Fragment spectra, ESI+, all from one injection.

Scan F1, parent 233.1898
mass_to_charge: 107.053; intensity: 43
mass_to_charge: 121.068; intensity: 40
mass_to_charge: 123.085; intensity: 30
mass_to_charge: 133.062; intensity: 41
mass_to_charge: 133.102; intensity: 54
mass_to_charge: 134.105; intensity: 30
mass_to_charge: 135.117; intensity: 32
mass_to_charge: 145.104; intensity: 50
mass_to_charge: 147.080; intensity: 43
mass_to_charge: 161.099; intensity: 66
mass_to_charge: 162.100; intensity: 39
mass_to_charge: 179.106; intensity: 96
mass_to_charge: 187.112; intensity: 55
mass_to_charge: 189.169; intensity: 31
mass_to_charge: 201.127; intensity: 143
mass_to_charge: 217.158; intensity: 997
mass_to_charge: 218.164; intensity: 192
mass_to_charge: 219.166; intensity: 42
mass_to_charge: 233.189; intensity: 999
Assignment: Tentative composition C16H25O+. The call may need more than this one scan. tR 5.6 min.
Fragment ions: 133.102: C10H13+ | 217.158: C15H21O+ (CH4 lost) | 233.189: C16H25O+ precursor

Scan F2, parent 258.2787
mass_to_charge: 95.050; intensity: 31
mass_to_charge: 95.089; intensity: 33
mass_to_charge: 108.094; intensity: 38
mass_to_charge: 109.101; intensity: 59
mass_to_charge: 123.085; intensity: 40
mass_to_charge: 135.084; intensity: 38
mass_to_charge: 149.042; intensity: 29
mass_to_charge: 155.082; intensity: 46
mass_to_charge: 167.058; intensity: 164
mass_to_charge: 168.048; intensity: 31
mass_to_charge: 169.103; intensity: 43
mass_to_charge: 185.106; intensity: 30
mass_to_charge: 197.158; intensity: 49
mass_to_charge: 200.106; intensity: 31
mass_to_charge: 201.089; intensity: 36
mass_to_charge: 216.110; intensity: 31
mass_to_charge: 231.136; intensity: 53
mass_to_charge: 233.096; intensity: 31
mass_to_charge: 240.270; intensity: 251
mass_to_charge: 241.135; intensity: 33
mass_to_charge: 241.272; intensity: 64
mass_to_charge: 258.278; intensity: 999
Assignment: Ion formula C16H36NO+; adduct and structure open. tR 5.5 min.

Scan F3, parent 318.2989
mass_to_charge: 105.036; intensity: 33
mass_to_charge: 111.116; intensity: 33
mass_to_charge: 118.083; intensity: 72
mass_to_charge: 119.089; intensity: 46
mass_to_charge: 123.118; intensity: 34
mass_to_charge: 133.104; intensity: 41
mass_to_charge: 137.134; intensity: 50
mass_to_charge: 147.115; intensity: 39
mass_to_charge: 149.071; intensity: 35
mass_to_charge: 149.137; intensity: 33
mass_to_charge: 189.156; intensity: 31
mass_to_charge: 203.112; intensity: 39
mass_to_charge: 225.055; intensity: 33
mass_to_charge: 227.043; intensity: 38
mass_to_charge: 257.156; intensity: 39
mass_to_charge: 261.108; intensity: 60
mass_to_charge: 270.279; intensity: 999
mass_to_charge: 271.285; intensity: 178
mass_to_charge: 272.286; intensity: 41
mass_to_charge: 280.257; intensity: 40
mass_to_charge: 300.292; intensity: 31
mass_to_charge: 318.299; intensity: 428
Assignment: Tentative composition C18H40NO3+. tR 5.5 min.
Fragment ions: 270.279: C17H36NO+ (CH4O2 lost) | 318.299: C18H40NO3+ precursor

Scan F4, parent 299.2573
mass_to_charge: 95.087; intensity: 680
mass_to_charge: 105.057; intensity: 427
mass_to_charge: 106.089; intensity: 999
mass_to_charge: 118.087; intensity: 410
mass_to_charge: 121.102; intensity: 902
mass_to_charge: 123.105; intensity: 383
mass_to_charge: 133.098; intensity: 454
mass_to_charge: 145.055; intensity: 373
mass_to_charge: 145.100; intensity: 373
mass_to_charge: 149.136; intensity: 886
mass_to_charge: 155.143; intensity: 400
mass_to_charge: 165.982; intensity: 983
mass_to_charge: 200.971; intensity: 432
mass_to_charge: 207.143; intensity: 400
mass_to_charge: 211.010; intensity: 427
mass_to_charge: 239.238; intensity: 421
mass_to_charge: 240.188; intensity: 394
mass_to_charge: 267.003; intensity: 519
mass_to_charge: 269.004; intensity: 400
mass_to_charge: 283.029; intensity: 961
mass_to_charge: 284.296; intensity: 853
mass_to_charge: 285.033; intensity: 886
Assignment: Tentative composition C18H35O3+. Some main peaks are unassigned, so the spectrum may be mixed. tR 5.5 min.

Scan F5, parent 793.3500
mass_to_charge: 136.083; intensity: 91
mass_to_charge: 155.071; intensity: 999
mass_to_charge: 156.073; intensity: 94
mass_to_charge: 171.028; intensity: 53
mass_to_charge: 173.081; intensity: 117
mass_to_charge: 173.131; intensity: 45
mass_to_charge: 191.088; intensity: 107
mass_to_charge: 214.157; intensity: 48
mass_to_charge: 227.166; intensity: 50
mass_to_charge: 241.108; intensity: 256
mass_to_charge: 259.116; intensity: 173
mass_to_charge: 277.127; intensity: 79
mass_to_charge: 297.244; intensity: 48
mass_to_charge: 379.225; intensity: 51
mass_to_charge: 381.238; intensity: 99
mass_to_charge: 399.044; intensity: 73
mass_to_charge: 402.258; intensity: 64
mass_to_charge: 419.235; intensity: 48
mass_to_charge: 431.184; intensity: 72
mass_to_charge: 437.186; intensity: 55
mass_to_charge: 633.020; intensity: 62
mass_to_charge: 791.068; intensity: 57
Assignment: Tentatively CC(O)CC(=O)OC(C)CC(=O)OC(C)CC(=O)OC(C)CC(=O)OC(C)CC(=O)OC(C)CC(=O)OC(C)CC(=O)OC(C)CC(=O)OC(C)CC(=O)O (C36H56O19, [M+H]+). Another ion of the same compound would help confirm this. tR 5.4 min.
Fragment ions: 155.071: C8H11O3+ | 173.081: C8H13O4+ | 241.108: C12H17O5+ | 277.127: C12H21O7+ | 297.244: C18H33O3+ | 431.184: C27H27O5+ | 437.186: C15H33O14+

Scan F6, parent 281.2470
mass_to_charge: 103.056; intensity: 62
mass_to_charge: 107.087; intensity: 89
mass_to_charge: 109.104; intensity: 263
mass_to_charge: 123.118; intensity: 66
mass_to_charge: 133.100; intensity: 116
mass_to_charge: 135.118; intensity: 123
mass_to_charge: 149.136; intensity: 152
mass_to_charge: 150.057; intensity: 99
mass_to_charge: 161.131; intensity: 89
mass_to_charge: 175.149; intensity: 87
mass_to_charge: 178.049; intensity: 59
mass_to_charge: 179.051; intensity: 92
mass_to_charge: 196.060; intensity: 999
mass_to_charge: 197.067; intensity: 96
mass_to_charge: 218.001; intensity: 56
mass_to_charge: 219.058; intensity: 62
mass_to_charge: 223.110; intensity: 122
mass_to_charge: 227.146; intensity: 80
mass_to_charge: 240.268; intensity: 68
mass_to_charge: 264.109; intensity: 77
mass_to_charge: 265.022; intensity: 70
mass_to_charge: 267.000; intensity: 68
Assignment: Tentative composition C18H33O2+. Some main peaks are unassigned, so the spectrum may be mixed. tR 5.6 min.

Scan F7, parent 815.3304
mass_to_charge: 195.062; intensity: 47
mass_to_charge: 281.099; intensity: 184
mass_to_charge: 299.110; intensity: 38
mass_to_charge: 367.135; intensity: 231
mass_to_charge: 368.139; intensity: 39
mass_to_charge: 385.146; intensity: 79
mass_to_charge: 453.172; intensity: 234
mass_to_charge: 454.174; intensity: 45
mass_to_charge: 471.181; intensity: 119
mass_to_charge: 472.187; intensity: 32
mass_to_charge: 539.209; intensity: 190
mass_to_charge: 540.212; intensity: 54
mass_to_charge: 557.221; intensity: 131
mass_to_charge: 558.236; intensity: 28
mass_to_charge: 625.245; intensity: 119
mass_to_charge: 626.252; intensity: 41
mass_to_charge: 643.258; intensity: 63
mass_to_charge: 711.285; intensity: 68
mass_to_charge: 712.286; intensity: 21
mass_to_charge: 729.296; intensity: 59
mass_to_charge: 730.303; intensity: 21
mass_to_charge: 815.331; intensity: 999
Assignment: Likely CC(O)CC(=O)OC(C)CC(=O)OC(C)CC(=O)OC(C)CC(=O)OC(C)CC(=O)OC(C)CC(=O)OC(C)CC(=O)OC(C)CC(=O)OC(C)CC(=O)O (C36H56O19, [M+Na]+). Likely class: Carboxylic acids and derivatives. tR 5.4 min.
Fragment ions: 195.062: C8H12NaO4+ | 281.099: C12H18NaO6+ | 299.110: C12H20NaO7+ | 385.146: C16H26NaO9+ | 453.172: C20H30NaO10+ | 539.209: C24H36NaO12+ | 625.245: C28H42NaO14+ | 815.331: C36H56NaO19+ precursor
Chance of each structure for C36H56O19 [M+Na]+: 0.77 CC(O)CC(=O)OC(C)CC(=O)OC(C)CC(=O)OC(C)CC(=O)OC(C)CC(=O)OC(C)CC(=O)OC(C)CC(=O)OC(C)CC(=O)OC(C)CC(=O)O | 0.23 none of these

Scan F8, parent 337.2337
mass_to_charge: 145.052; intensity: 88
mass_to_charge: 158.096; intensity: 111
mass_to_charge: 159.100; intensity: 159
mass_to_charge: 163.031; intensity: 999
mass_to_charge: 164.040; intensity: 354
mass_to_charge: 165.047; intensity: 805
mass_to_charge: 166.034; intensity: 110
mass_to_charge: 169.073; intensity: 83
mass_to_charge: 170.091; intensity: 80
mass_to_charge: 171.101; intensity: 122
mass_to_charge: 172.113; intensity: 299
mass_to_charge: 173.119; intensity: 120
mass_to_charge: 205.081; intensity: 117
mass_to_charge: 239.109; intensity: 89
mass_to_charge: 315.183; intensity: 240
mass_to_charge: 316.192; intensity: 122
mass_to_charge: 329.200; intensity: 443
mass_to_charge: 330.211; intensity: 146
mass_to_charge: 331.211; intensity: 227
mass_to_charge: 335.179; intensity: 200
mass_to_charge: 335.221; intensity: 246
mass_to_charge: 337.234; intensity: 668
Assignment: Formula: undetermined. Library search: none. tR 5.4 min.

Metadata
Instrument: maXis
Sample metadata: method: C18 reverse phase, ESI positive, maXis Q-TOF; run type: blank
Study: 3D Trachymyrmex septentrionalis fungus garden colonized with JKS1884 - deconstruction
